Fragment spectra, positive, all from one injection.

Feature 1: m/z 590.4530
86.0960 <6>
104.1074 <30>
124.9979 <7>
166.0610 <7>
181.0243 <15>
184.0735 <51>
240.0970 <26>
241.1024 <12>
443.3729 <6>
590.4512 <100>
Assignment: Ion formula C32H65NO6P+; adduct and structure open. This scan alone may not settle the call. Retention time: 575 s.

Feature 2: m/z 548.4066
116.9935 <5>
157.0073 <5>
376.3944 <100> = C26H50N+
377.3971 <10>
378.4000 <5>
394.3997 <31>
395.4088 <11>
474.3728 <9>
475.3700 <7>
548.4046 <7> = C29H59NO6P+ precursor
Assignment: Tentatively the lipid LPE O-24:2 (C29H58NO6P, [M+H]+). This scan alone may not settle the call. Retention time: 575 s.

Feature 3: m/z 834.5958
146.9814 <12>
184.0728 <100>
185.0735 <7>
361.2705 <5>
649.5150 <7>
651.5285 <9> = C36H76O7P+
773.5105 <8>
775.5239 <9> = C45H76O8P+ loss of C3H9N
832.5795 <15>
834.5986 <24> = C48H85NO8P+ precursor
Assignment: C48H85NO8P+; most likely C48H84NO8P as [M+H]+. No structure assigned. Likely class: Glycerophospholipids. Retention time: 580 s.

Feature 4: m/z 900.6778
184.0729 <100>
593.5009 <5>
725.5674 <5>
726.5664 <8>
839.5883 <11>
840.6095 <5>
841.6090 <13> = C51H86O7P+ loss of C3H9N
842.6041 <6> = C50H85NO7P+ loss of C4H10
898.6571 <14>
900.6768 <38> = C54H95NO7P+ precursor
Assignment: Ion formula probably C54H95NO7P+. This scan alone may not settle the call. Retention time: 582 s.

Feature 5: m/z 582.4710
84.0834 <5>
102.0902 <6> = C5H12NO+
123.1156 <25> = C9H15+
311.2930 <11> = C20H39O2+
312.2930 <9>
328.3199 <7> = C20H42NO2+
368.3508 <100> = C23H46NO2+
369.3552 <22>
582.4726 <13> = C34H64NO6+ precursor
Assignment: Ion formula C34H64NO6+; adduct and structure open. This scan alone may not settle the call. Retention time: 583 s.

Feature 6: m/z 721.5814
184.0727 <100>
185.0767 <8>
361.2723 <20> = C23H37O3+
364.2603 <5> = C18H39NO4P+
542.4896 <10>
666.4825 <11>
Assignment: Tentatively the lipid PC O-31:1 (C39H78NO7P, [M+NH4]+). Retention time: 583 s.

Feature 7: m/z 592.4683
86.0972 <11> = C5H12N+
104.1070 <100> = C5H14NO+
125.0009 <9>
184.0733 <61>
185.0751 <8>
592.4695 <80>
Assignment: Tentatively the lipid LPC O-24:1 (C32H66NO6P, [M+H]+). This scan alone may not settle the call. Retention time: 588 s.

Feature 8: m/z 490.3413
184.0759 <9>
249.0651 <11>
270.1893 <8>
298.2592 <8>
305.1264 <29>
361.1902 <100> = C21H30O3P+
362.1929 <12>
363.1893 <8>
417.2439 <29>
447.3028 <8> = C27H44O3P+ loss of C2H5N
Assignment: Ion formula probably C29H49NO3P+. This scan alone may not settle the call. Retention time: 589 s.
Ranked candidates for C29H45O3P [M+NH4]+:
  bis(2,4-ditert-butylphenyl) methyl phosphite, COP(Oc1ccc(C(C)(C)C)cc1C(C)(C)C)Oc1ccc(C(C)(C)C)cc1C(C)(C)C 0.25
  CC(C)(C)c1ccc(OP(C)(=O)Oc2ccc(C(C)(C)C)cc2C(C)(C)C)c(C(C)(C)C)c1 0.07
  not listed 0.68

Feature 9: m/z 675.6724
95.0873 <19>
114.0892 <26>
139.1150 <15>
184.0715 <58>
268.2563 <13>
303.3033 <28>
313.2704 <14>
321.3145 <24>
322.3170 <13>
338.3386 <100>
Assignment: The ion at 338.3386 would be the monomer if this is a proton-bound dimer. Retention time: 596 s.

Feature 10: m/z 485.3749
137.1335 <9>
172.0773 <14>
268.2990 <43> = C18H38N+
269.2946 <9> = C17H37N2+
292.3100 <13>
326.2862 <100> = C20H40NS+
327.2852 <22>
354.2924 <8>
382.3678 <11> = C24H48NO2+
485.3774 <25> = C27H53N2O3S+ precursor
Assignment: C27H53N2O3S+; most likely C27H52N2O3S as [M+H]+. No structure assigned. Likely class: Carboxylic acids and derivatives. This scan alone may not settle the call. Retention time: 607 s.

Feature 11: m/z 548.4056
145.1011 <6> = C11H13+
155.0069 <6>
183.0654 <6>
264.2652 <6>
298.3503 <5>
376.3930 <100> = C26H50N+
377.3945 <8>
394.4025 <15> = C26H52NO+
474.3828 <5>
548.4023 <9> = C29H59NO6P+ precursor
Assignment: Probably LPE O-24:2, C29H58NO6P, as [M+H]+. This scan alone may not settle the call. Retention time: 607 s.

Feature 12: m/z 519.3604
120.0795 <34> = C8H10N+
174.0920 <12>
184.0727 <21>
206.0644 <17>
268.2978 <19>
326.2863 <100> = C20H40NS+
327.2908 <30>
370.3538 <12>
416.3530 <18>
519.3616 <19> = C30H51N2O3S+ precursor
Assignment: C30H51N2O3S+; most likely C30H50N2O3S as [M+H]+. No structure assigned. Likely class: Carboxylic acids and derivatives. This scan alone may not settle the call. Retention time: 612 s.
Ranked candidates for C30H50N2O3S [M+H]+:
  CCCCCCCCC=CCCCCCCCCNC(CS)C(=O)NC(Cc1ccccc1)C(=O)O (in silico) 0.19
  not listed 0.81

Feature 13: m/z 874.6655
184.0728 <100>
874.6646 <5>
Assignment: Tentatively the lipid PC O-44:7 (C52H92NO7P, [M+H]+). This scan alone may not settle the call. Retention time: 612 s.

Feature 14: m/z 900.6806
184.0729 <100>
839.5962 <7>
841.6111 <13> = C51H86O7P+ loss of C3H9N
842.6172 <9>
898.6658 <12>
900.6852 <20> = C54H95NO7P+ precursor
Assignment: Tentatively the lipid PC O-46:8 (C54H94NO7P, [M+H]+). This scan alone may not settle the call. Retention time: 614 s.

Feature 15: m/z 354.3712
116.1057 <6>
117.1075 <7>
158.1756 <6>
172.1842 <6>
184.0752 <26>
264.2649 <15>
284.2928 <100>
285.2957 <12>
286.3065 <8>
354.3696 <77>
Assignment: Candidate ion formulas, none certain: C23H48NO+ (29% of fragment height). Retention time: 615 s.

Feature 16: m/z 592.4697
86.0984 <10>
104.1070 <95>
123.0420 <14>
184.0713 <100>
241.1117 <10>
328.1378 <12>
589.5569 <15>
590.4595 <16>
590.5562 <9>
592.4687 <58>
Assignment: Ion formula C32H67NO6P+; adduct and structure open. Retention time: 621 s.

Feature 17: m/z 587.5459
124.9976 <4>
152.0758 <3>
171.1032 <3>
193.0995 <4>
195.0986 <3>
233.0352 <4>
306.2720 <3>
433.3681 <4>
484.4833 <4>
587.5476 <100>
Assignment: Ion formula probably C36H72N2NaO2+. Another ion of the same compound would help confirm this. Retention time: 622 s.

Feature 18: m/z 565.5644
104.1060 <13> = C5H14NO+
184.0692 <16>
281.2956 <43> = C18H37N2+
282.2789 <66> = C18H36NO+
283.2891 <11>
309.3241 <32>
310.3088 <100> = C20H40NO+
311.3116 <42>
327.3310 <25>
410.3808 <10>
Assignment: Tentatively N-[2-(hexadecanoylamino)ethyl]octadecanamide, CCCCCCCCCCCCCCCCCC(=O)NCCNC(=O)CCCCCCCCCCCCCCC or a related isomer (C36H72N2O2, [M+H]+). This scan alone may not settle the call. Retention time: 624 s.
Ranked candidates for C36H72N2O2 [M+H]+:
  N-[2-(hexadecanoylamino)ethyl]octadecanamide, CCCCCCCCCCCCCCCCCC(=O)NCCNC(=O)CCCCCCCCCCCCCCC 0.69
  not listed 0.31

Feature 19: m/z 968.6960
264.2660 <38> = C16H35NNa+
265.2675 <5>
600.6060 <5>
612.6044 <16>
630.6173 <100>
631.6259 <10>
648.6160 <6>
768.5878 <6>
954.7267 <33>
955.7117 <12>
Assignment: Tentatively the lipid Hex2Cer 40:1;O2 (C52H99NO13, [M+Na]+). This scan alone may not settle the call. Retention time: 627 s.

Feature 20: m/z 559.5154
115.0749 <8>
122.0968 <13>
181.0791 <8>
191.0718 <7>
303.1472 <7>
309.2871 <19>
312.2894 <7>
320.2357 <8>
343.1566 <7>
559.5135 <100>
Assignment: Ion formula probably C34H68N2NaO2+. Another ion of the same compound would help confirm this. Retention time: 628 s.

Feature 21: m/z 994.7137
742.5787 <8>
752.5691 <5>
764.5598 <9> = C42H79NNaO9+
768.5942 <5>
769.5935 <5> = C46H82NaO7+
794.6069 <7> = C44H85NNaO9+
795.6117 <5>
796.6241 <6>
810.5958 <10>
994.7137 <100> = C54H101NNaO13+ precursor
Assignment: Ion formula C54H101NNaO13+; adduct and structure open. Likely class: Sphingolipids. Another ion of the same compound would help confirm this. Retention time: 630 s.

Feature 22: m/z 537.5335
281.2900 <5>
282.2788 <100> = C18H36NO+
283.2781 <27>
299.3071 <11>
Assignment: C34H69N2O2+; most likely C34H68N2O2 as [M+H]+. No structure assigned. This scan alone may not settle the call. Retention time: 632 s.
Ranked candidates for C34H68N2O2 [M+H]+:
  N-[2-(hexadecanoylamino)ethyl]hexadecanamide, CCCCCCCCCCCCCCCC(=O)NCCNC(=O)CCCCCCCCCCCCCCC 0.45
  not listed 0.55

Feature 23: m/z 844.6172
146.9816 <6> = C2H5NaO4P+
184.0728 <100>
250.2527 <6> = C17H32N+
506.4923 <17> = C33H64NO2+
783.5317 <8>
785.5394 <11>
842.6028 <9>
844.6156 <12> = C48H88NNaO7P+ precursor
Assignment: Ion formula probably C48H88NNaO7P+. Likely class: Glycerophospholipids. Retention time: 632 s.

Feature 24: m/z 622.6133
123.0412 <10>
190.0972 <10>
206.0609 <11>
211.1031 <10>
219.1057 <9>
252.2689 <19> = C17H34N+
264.2688 <100> = C18H34N+
266.2753 <10>
283.2797 <9>
604.5910 <14>
Assignment: Probably Cer 40:1;O2, C40H79NO3, as [M+H]+. Retention time: 634 s.

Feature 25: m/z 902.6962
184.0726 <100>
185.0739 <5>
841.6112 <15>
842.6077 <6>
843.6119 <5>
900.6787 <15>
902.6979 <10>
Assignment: Ion formula probably C54H97NO7P+. Retention time: 638 s.

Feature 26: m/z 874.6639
184.0731 <100>
815.5867 <6>
816.5964 <4>
817.6050 <6> = C49H86O7P+ loss of C3H7N
818.6165 <5>
874.6642 <15> = C52H93NO7P+ precursor
Assignment: C52H93NO7P+; most likely C52H92NO7P as [M+H]+. No structure assigned. This scan alone may not settle the call. Retention time: 643 s.

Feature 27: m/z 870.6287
146.9823 <6> = C2H5NaO4P+
184.0728 <100>
185.0792 <7>
307.1524 <8>
689.6039 <7>
811.5756 <11>
812.5588 <7>
815.5853 <18>
868.6155 <8>
870.6329 <20> = C50H90NNaO7P+ precursor
Assignment: Ion formula probably C50H90NNaO7P+. Another ion of the same compound would help confirm this. Retention time: 644 s.

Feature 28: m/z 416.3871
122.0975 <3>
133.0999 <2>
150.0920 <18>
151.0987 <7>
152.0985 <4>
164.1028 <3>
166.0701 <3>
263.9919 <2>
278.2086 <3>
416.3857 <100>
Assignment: Ion formula probably C28H50NO+. This scan alone may not settle the call. Retention time: 647 s.

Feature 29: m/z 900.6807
184.0719 <100>
185.0762 <7>
390.3811 <5>
719.6253 <5>
839.5819 <5>
841.6140 <34>
842.6089 <16>
843.6120 <12> = C50H86NO7P+•
898.6541 <18>
900.6791 <36> = C54H95NO7P+ precursor
Assignment: Ion formula probably C54H95NO7P+. This scan alone may not settle the call. Retention time: 647 s.

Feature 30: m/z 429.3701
149.0944 <12>
151.0769 <10>
163.1144 <16>
165.0905 <100> = C10H13O2+
177.0902 <48> = C11H13O2+
177.1243 <13>
179.1075 <20>
186.1017 <17>
191.1054 <35> = C12H15O2+
192.1081 <12>
Assignment: Ion formula probably C29H49O2+. Retention time: 650 s.

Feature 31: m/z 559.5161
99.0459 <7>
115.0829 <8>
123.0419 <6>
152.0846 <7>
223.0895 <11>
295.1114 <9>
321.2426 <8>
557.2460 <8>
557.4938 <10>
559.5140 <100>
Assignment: Ion formula C34H68N2NaO2+; adduct and structure open. Another ion of the same compound would help confirm this. Retention time: 653 s.

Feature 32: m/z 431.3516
137.0601 <32> = C8H9O2+
151.0759 <72> = C9H11O2+
165.0539 <36> = C9H9O3+
165.0908 <100> = C10H13O2+
166.0935 <22>
167.0705 <96> = C9H11O3+
177.0899 <31> = C11H13O2+
191.1077 <35>
193.0872 <27>
207.1023 <21>
Assignment: Ion formula probably C28H47O3+. Retention time: 662 s.
Ranked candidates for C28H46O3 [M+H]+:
  CC1=C(C)C2=C(CCC(C)(CCCC(C)CCCC(C)CCCC(C)C)O2)C(=O)C1=O 0.11
  CC(=CCC1=C(O)C(C)=C(C)C(=O)C1=O)CCCC(C)CCCC(C)CCCC(C)C 0.06
  Cc1c(O)cc2c(c1C)OC(C)(CCCC(C)CCCC(C)CCCC(C)C)CC2=O 0.05
  Cc1c(O)cc2c(c1C=O)OC(C)(CCCC(C)CCCC(C)CCCC(C)C)CC2 0.03
  not listed 0.75

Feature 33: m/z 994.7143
560.5136 <6> = C38H67NNa+
740.5563 <8>
768.5632 <5> = C43H78NO10+
782.5762 <4>
783.5582 <7>
794.5849 <7>
795.5970 <11>
796.6358 <7>
804.5477 <7> = C42H78NO13+
994.7160 <100> = C54H101NNaO13+ precursor
Assignment: Probably Hex2Cer 42:2;O2, C54H101NO13, as [M+Na]+. Another ion of the same compound would help confirm this. Retention time: 664 s.

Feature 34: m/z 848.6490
184.0730 <100>
789.5766 <4> = C47H82O7P+ loss of C3H9N
791.5823 <4>
848.6505 <12> = C50H91NO7P+ precursor
Assignment: Probably PC O-42:6, C50H90NO7P, as [M+H]+. This scan alone may not settle the call. Retention time: 664 s.

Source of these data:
Species: Homo sapiens
MS platform: maXis
Preparation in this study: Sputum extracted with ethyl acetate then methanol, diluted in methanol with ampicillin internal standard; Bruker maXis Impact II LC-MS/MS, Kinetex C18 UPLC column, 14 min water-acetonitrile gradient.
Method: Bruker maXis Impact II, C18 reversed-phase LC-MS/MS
Material: sputum
Clinical group: cystic fibrosis
Extract: ethyl acetate and methanol
Dataset: Longitudinal CF Sputum Samples
MassIVE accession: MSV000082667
